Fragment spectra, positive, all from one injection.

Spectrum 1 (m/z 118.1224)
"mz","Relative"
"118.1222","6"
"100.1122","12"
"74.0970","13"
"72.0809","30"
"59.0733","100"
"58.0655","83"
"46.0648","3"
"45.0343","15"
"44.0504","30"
[M+H]+ of C6H15NO, probably N,N-Diethylethanolamine, CCN(CC)CCO.
Assigned peaks: 44.0504 C2H6N+ (C4H10O lost) | 45.0343 C2H5O+ (C4H11N lost) | 58.0655 C3H8N+ (C3H8O lost) | 72.0809 C4H10N+ (C2H6O lost) | 74.0970 C4H12N+ (C2H4O lost) | 100.1122 C6H14N+ (H2O lost) | 118.1222 C6H16NO+ (precursor)
Chance of each structure for C6H15NO [M+H]+: N,N-Diethylethanolamine, CCN(CC)CCO 0.80 | not listed 0.20

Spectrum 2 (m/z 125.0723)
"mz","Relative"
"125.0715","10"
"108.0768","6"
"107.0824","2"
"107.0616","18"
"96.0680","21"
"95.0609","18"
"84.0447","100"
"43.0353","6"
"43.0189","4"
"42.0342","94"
Best ion formula, uncertain: C6H9N2O+.
Assigned peaks: 42.0342 C2H4N+ (C4H5NO lost) | 84.0447 C4H6NO+ (C2H3N lost) | 95.0609 C5H7N2+ (CH2O lost) | 125.0715 C6H9N2O+ (precursor)

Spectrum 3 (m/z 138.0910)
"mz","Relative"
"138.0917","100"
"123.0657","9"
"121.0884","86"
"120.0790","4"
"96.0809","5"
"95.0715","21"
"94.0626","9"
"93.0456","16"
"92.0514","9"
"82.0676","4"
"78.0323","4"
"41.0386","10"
Likely formula C8H11NO ([M+H]+, ion C8H12NO+). This scan alone may not settle the call.
Assigned peaks: 41.0386 C3H5+ (C5H7NO lost) | 96.0809 C6H10N+ (C2H2O lost) | 121.0884 C8H11N+• | 138.0917 C8H12NO+ (precursor)
Chance of each structure for C8H11NO [M+H]+: CC1=CCC(C=NO)=CC1 0.13 | 5-oxa-1-azatricyclo[5.2.1.04,10]dec-7-ene, C1=C2COC3CCN(C1)C23 0.12 | N-(4,4-dimethylcyclohexa-2,5-dien-1-ylidene)hydroxylamine, CC1(C)C=CC(=NO)C=C1 0.06 | not listed 0.69

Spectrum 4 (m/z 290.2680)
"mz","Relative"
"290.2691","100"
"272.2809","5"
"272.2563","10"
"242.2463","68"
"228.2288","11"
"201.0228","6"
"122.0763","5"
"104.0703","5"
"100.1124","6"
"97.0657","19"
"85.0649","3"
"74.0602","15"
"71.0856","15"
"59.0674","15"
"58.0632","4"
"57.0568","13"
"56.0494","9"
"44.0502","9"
Best ion formula, uncertain: C16H36NO3+.
Assigned peaks: 44.0502 C2H6N+ | 56.0494 C3H6N+ | 71.0856 C5H11+ | 74.0602 C3H8NO+ | 85.0649 C5H9O+ | 97.0657 C6H9O+ | 100.1124 C6H14N+ | 104.0703 C4H10NO2+ | 242.2463 C15H32NO+ (CH4O2 lost) | 290.2691 C16H36NO3+ (precursor)

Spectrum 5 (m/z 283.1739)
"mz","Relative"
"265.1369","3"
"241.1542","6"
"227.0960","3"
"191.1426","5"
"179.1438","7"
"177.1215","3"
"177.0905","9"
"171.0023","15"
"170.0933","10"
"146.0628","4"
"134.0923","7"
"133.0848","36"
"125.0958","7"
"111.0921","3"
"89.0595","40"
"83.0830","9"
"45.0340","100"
Best ion formula, uncertain: C12H27O7+. This spectrum alone may not be enough to confirm it.
Assigned peaks: 45.0340 C2H5O+ | 89.0595 C4H9O2+ | 125.0958 C8H13O+ | 133.0848 C6H13O3+
Chance of each structure for C12H26O7 [M+H]+: Hexaethylene glycol, OCCOCCOCCOCCOCCOCCO 0.47 | not listed 0.53

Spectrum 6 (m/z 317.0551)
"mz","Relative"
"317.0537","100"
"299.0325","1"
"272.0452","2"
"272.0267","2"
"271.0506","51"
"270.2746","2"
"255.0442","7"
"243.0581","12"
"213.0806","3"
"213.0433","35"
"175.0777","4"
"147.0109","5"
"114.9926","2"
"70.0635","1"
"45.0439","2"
Mass differences fit CH2O2 to 271.0506. Candidate ion formulas, none certain: C10H13N4O6S+ (score 0.26, explains 72%).

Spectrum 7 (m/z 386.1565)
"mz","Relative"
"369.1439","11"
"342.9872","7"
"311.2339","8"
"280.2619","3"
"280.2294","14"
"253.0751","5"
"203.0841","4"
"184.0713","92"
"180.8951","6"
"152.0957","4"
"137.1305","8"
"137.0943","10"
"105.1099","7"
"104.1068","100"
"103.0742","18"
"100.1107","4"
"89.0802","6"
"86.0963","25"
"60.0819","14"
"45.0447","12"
Low-mass fragments fit 104.1068 C5H14NO+, 86.0963 C5H12N+. Often a marker: 104.1068 (choline); isomers are possible.

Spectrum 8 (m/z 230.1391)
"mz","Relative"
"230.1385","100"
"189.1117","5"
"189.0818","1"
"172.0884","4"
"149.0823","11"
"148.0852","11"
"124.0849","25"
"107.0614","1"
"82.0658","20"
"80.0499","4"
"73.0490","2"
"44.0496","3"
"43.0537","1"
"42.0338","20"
Ion formula C12H16N5+; adduct and structure open.
Assigned peaks: 42.0338 C2H4N+ | 43.0537 C3H7+ | 44.0496 C2H6N+ | 80.0499 C5H6N+ | 82.0658 C5H8N+ | 149.0823 C7H9N4+ (C5H7N lost) | 230.1385 C12H16N5+ (precursor)

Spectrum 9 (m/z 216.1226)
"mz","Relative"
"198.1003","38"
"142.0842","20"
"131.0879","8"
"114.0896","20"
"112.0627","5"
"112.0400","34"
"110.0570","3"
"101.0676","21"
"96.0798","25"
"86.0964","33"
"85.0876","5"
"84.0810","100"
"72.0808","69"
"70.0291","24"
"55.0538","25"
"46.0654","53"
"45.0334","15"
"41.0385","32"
Best ion formula, uncertain: C10H18NO4+.
Assigned peaks: 41.0385 C3H5+ | 45.0334 C2H5O+ | 46.0654 C2H8N+ | 55.0538 C4H7+ | 70.0291 C3H4NO+ | 72.0808 C4H10N+ | 84.0810 C5H10N+ | 86.0964 C5H12N+ | 96.0798 C6H10N+ | 112.0400 C5H6NO2+

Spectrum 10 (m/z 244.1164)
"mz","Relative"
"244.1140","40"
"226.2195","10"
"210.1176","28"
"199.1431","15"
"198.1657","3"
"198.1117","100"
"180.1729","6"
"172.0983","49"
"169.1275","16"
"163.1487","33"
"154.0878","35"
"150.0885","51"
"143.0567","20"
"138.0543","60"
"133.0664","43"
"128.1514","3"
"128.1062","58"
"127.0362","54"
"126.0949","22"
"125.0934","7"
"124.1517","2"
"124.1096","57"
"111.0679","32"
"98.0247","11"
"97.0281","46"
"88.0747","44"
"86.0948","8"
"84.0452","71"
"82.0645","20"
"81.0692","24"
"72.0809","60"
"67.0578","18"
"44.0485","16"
Best ion formula, uncertain: C11H18NO5+. This ion alone may not settle the call.
Assigned peaks: 44.0485 C2H6N+ | 72.0809 C4H10N+ | 81.0692 C6H9+ | 82.0645 C5H8N+ | 84.0452 C4H6NO+ | 88.0747 C4H10NO+ | 97.0281 C5H5O2+ | 128.1062 C7H14NO+ | 138.0543 C7H8NO2+ | 198.1117 C10H16NO3+ (CH2O2 lost)

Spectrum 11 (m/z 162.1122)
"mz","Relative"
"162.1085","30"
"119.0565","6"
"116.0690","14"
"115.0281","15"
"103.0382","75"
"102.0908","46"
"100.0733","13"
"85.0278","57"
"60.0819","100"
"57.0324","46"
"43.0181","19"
Ion formula C7H16NO3+; adduct and structure open. Class: Organonitrogen compounds.
Assigned peaks: 43.0181 C2H3O+ | 57.0324 C3H5O+ | 85.0278 C4H5O2+ (C3H11NO lost) | 102.0908 C5H12NO+ (C2H4O2 lost) | 103.0382 C4H7O3+ (C3H9N lost)

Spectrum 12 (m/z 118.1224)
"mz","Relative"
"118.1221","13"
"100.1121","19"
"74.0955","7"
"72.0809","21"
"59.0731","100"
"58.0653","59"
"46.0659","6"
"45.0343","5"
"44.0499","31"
[M+H]+ of C6H15NO, probably N,N-Diethylethanolamine, CCN(CC)CCO.
Assigned peaks: 44.0499 C2H6N+ (C4H10O lost) | 45.0343 C2H5O+ (C4H11N lost) | 46.0659 C2H8N+ (C4H8O lost) | 58.0653 C3H8N+ (C3H8O lost) | 72.0809 C4H10N+ (C2H6O lost) | 74.0955 C4H12N+ (C2H4O lost) | 100.1121 C6H14N+ (H2O lost) | 118.1221 C6H16NO+ (precursor)
Chance of each structure for C6H15NO [M+H]+: N,N-Diethylethanolamine, CCN(CC)CCO 0.80 | not listed 0.20

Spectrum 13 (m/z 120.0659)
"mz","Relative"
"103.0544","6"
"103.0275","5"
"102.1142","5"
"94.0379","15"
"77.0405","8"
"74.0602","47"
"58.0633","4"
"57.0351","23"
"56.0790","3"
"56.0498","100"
Likely formula C4H9NO3 ([M+H]+, ion C4H10NO3+). This scan alone may not settle the call.
Assigned peaks: 56.0498 C3H6N+ (CH2O2 + H2O lost) | 74.0602 C3H8NO+ (CH2O2 lost)
Chance of each structure for C4H9NO3 [M+H]+: threonine, CC(O)C(N)C(=O)O 0.34 | 3-amino-3-hydroxy-2-methylpropanoic acid, CC(C(=O)O)C(N)O 0.06 | 2-hydroxy-4-aminobutanoate, NCCC(O)C(=O)O 0.04 | Homoserine, NC(CCO)C(=O)O 0.03 | not listed 0.53

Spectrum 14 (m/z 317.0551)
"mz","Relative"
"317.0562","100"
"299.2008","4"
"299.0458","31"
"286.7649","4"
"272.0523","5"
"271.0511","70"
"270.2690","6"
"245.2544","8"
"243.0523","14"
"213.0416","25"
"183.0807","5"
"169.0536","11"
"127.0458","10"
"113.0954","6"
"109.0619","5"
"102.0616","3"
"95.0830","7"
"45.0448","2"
Mass differences fit H2O to 299.0458, CH2O2 to 271.0511.

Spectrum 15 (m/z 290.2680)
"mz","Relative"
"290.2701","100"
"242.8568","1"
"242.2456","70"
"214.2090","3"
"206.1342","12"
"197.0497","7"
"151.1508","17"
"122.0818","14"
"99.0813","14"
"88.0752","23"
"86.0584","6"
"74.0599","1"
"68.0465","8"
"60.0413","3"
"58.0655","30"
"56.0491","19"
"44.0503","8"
Best ion formula, uncertain: C16H36NO3+. This scan alone may not settle the call.

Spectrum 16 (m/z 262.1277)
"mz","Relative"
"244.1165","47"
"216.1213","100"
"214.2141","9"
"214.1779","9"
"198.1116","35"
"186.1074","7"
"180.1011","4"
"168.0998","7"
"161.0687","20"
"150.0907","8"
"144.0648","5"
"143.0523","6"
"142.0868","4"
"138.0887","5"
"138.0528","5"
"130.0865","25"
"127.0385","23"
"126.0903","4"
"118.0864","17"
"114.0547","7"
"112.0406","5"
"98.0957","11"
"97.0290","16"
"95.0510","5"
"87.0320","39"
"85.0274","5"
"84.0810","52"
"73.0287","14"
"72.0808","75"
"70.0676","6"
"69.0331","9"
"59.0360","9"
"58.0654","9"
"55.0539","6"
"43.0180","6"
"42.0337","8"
Ion formula C11H20NO6+; adduct and structure open.
Assigned peaks: 42.0337 C2H4N+ | 43.0180 C2H3O+ | 55.0539 C4H7+ | 58.0654 C3H8N+ | 69.0331 C4H5O+ | 72.0808 C4H10N+ | 73.0287 C3H5O2+ | 84.0810 C5H10N+ | 85.0274 C4H5O2+ | 97.0290 C5H5O2+ | 98.0957 C6H12N+ | 114.0547 C5H8NO2+ | 118.0864 C5H12NO2+ | 126.0903 C7H12NO+ | 127.0385 C6H7O3+ | 130.0865 C6H12NO2+ | 142.0868 C7H12NO2+ | 144.0648 C6H10NO3+ | 150.0907 C9H12NO+ | 180.1011 C10H14NO2+ (CH6O4 lost) | 198.1116 C10H16NO3+ (CH2O2 + H2O lost) | 244.1165 C11H18NO5+ (H2O lost)
Chance of each structure for C11H21NO7 [M+H-H2O]+: N-(1-Deoxy-1-fructosyl)valine, CC(C)C(NCC1(O)OC(CO)C(O)C1O)C(=O)O 0.15 | CC(C)C(NCC(=O)C(O)C(O)C(O)CO)C(=O)O 0.10 | N-(1-deoxy-fructopyranos-1-yl)-valine betaine, CC(C)C(NCC1(O)OCC(O)C(O)C1O)C(=O)O 0.04 | not listed 0.71

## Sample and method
Species: Homo sapiens
MS platform: 6545 Q-TOF LC/MS
Dataset: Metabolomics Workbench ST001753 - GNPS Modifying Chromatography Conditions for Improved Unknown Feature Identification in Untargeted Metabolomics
